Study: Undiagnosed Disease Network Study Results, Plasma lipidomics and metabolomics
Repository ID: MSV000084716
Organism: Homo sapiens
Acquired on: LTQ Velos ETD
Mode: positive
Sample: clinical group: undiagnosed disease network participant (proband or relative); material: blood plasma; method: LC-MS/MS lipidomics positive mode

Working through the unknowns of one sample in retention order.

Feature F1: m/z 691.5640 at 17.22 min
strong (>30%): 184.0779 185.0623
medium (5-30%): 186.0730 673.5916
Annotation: Likely inorganic or metal-containing ion. A better scan would help confirm this. Estimated probability 0.69.

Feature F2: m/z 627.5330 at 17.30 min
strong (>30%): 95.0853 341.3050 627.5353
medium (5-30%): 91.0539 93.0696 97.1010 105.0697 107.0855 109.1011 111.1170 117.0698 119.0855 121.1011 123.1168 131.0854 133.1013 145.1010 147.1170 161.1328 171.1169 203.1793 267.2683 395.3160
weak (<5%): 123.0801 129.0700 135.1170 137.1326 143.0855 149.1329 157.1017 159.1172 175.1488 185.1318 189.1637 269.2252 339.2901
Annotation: Main product ions: 341.3050 C21H41O3+, 203.1793 C15H23+, 119.0855 C9H11+, 109.1011 C8H13+, 95.0853 C7H11+, 91.0539 C7H7+. Tentative composition C41H71O4+.

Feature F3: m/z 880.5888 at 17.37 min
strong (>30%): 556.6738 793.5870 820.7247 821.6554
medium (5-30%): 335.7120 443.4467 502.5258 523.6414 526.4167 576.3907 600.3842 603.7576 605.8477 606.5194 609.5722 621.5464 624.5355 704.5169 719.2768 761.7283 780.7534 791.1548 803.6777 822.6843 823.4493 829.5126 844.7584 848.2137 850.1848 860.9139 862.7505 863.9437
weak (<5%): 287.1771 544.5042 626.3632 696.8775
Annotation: Peaks explained: 621.5464 C39H73O5+, 606.5194 C34H73NO5P+, 600.3842 C28H59NO10P+, 443.4467 C28H59O3+. Tentative composition C45H87NO13P+. Some main peaks are unassigned, so the spectrum may be mixed.
